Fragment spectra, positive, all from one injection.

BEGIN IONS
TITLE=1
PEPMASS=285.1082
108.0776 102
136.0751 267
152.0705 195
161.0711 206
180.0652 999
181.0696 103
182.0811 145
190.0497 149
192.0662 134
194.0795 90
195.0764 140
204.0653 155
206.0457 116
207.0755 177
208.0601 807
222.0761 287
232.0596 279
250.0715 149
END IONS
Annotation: Mass differences fit H2O + NH3 to 250.0715. Tentative formulas, best first: C12H17N2O6+ (96% of fragment height). Top candidate: [M+H]+ of C12H16N2O6. If C12H17N2O6+: fragment formulas: 250.0715 C12H12NO5+, 232.0596 C12H10NO4+, 222.0761 C11H12NO4+, 208.0601 C10H10NO4+, 207.0755 C10H11N2O3+, 206.0457 C10H8NO4+, 204.0653 C11H10NO3+, 195.0764 C9H11N2O3+, 194.0795 C10H12NO3+, 192.0662 C10H10NO3+, 190.0497 C10H8NO3+, 182.0811 C9H12NO3+, 180.0652 C9H10NO3+, 161.0711 C9H9N2O+, 152.0705 C8H10NO2+, 136.0751 C8H10NO+. Retention time: 158 s.

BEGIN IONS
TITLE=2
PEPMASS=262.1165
131.0583 232
133.0609 281 C4H9N2O3+
147.0823 400
148.0836 358
158.0763 252
160.0904 281
171.0937 254
177.0975 232
189.1044 340
191.1007 210
201.1058 212
202.0934 219
214.0981 221 C12H12N3O+
215.1051 506 C12H13N3O+•
216.1120 999 C12H14N3O+
218.1086 300
244.1070 820 C13H14N3O2+
262.1184 577 C13H16N3O3+ (precursor)
END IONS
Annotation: Ion C13H16N3O3+, likely [M+H]+ of C13H15N3O3; structure open. This scan alone may not settle the call. Confidence 0.76. Retention time: 165 s.

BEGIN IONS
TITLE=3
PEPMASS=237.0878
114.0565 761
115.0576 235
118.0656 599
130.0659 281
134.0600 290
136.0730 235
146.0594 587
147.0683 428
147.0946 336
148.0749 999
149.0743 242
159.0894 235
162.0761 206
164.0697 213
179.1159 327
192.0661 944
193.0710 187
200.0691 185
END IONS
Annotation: Ion formula probably C11H13N2O4+. Retention time: 169 s.

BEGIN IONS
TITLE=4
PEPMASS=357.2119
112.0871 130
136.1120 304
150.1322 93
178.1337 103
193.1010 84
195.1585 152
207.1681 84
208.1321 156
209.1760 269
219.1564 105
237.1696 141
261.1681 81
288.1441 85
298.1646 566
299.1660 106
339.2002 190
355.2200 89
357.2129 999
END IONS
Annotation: Mass differences fit H2O to 339.2002, C6H10O5 to 195.1585. Small ions: 136.1120 C9H14N+. Tentative formulas, best first: C16H29N4O5+ (71% of fragment height). Retention time: 174 s.

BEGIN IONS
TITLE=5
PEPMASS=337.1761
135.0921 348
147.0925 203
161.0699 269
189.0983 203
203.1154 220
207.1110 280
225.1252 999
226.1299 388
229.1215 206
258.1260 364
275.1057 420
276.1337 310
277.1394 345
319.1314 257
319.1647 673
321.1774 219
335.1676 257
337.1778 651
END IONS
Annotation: Mass differences fit H2O to 319.1647. Retention time: 205 s.

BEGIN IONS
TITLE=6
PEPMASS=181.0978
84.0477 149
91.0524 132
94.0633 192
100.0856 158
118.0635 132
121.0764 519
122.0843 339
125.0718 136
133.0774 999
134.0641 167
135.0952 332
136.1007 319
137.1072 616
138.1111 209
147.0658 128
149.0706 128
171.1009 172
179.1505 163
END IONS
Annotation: The ion is C9H13N2O2+. Retention time: 207 s.

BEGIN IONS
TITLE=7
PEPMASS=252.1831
133.0756 148 C8H9N2+
134.0843 136 C8H10N2+•
136.0970 131
145.0764 184 C9H9N2+
146.0840 143 C9H10N2+•
147.0905 248 C9H11N2+
149.1078 123 C9H13N2+
151.0865 160 C8H11N2O+
159.0938 194
163.0875 123 C9H11N2O+
163.1237 301 C10H15N2+
173.1121 144
175.0878 132
175.1242 348 C11H15N2+
177.1008 123
187.0892 135
193.1344 999 C11H17N2O+
218.1248 131
END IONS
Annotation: Ion C12H22N5O+, likely [M+H]+ of C12H21N5O; structure open. Confidence 0.85. Retention time: 222 s.

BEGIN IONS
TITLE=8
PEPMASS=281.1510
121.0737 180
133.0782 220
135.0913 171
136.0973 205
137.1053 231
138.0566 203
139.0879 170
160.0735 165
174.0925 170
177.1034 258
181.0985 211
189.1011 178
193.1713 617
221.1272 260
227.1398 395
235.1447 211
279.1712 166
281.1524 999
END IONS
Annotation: Mass differences fit CH2O2 to 235.1447. Tentative formulas, best first: C14H21N2O4+ (63% of fragment height). Top candidate: [M+H]+ of C14H20N2O4. If C14H21N2O4+: main product ions: 235.1447 C13H19N2O2+, 227.1398 C11H19N2O3+, 221.1272 C12H17N2O2+, 193.1713 C12H21N2+, 189.1011 C11H13N2O+, 177.1034 C10H13N2O+, 174.0925 C11H12NO+, 136.0973 C5H14NO3+, 135.0913 C8H11N2+. Retention time: 224 s.

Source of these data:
Source: Solanum tuberosum
MS platform: maXis Impact
Material: potato tuber
Treatment: Chips
Strain: All Red
Flesh color: Red
Method: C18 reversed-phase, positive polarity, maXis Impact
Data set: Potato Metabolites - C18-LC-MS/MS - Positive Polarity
Tags: Potato metabolites
Accession: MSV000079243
